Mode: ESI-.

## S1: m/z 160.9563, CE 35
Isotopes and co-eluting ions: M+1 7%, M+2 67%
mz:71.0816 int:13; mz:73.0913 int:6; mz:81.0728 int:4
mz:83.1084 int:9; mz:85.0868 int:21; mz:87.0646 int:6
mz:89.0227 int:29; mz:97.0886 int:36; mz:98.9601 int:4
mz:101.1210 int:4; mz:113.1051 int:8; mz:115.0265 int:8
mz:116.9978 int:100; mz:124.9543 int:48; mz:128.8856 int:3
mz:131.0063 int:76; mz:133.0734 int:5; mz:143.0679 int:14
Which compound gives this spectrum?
Tentative composition C6H3Cl2O-. May be an in-source fragment. Much of the strong signal is not assigned to this ion. RT = 4.6 min

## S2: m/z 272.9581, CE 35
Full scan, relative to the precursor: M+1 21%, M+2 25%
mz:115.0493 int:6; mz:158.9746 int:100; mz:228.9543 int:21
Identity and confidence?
Reads as inorganic or metal-containing ion. RT = 4.7 min

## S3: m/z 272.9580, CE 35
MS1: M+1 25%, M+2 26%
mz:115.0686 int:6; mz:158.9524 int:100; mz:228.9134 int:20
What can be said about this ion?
Reads as inorganic or metal-containing ion. RT = 4.7 min

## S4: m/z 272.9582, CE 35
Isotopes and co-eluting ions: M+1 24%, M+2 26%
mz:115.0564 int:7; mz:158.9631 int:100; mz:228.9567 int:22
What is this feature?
Reads as inorganic or metal-containing ion. RT = 4.7 min

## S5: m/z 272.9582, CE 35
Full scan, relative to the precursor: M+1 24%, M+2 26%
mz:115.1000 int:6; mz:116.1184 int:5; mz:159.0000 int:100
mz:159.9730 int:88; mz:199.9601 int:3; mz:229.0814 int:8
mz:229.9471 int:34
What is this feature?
Reads as inorganic or metal-containing ion. This scan alone may not settle the call. RT = 4.7 min

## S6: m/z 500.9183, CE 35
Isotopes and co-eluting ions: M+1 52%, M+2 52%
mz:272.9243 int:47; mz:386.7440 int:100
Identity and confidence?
Reads as inorganic or metal-containing ion. This scan alone may not settle the call. RT = 4.7 min

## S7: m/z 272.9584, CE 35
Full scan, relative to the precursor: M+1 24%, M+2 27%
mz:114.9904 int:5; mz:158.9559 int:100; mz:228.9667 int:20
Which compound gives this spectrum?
Reads as inorganic or metal-containing ion. RT = 4.8 min

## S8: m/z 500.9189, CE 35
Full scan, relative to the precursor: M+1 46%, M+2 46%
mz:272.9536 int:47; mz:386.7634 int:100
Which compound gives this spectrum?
Reads as inorganic or metal-containing ion. This scan alone may not settle the call. RT = 4.8 min

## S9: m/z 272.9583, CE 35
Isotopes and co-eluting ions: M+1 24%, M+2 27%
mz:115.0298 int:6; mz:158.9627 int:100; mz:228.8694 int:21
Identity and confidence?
Reads as inorganic or metal-containing ion. RT = 4.8 min

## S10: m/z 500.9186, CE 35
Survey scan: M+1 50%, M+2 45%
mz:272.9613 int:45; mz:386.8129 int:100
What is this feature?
Reads as inorganic or metal-containing ion. RT = 4.8 min

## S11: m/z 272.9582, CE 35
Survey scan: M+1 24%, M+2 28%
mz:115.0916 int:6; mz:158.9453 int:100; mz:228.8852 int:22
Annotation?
Reads as inorganic or metal-containing ion. RT = 4.8 min

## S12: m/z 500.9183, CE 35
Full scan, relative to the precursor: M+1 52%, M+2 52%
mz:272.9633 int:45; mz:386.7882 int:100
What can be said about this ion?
Reads as inorganic or metal-containing ion. RT = 4.8 min

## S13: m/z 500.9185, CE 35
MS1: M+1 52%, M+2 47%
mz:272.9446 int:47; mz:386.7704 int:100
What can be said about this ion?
Reads as inorganic or metal-containing ion. RT = 4.9 min

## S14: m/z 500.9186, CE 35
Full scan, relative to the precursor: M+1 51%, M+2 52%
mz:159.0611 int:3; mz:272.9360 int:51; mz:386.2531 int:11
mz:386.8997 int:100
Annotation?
Reads as inorganic or metal-containing ion. RT = 4.9 min

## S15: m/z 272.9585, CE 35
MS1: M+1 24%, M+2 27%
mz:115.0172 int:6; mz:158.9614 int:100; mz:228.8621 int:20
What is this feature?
Reads as inorganic or metal-containing ion. This scan alone may not settle the call. RT = 4.9 min

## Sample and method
Listed for the study as a whole: Jatropha curcas, blank sample
Instrument: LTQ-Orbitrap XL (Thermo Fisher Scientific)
Sample: dev stage: stage 3; organism: Jatropha curcas; isolate: KDRI2022_SE15_JC0003; tissue: fruit
Title: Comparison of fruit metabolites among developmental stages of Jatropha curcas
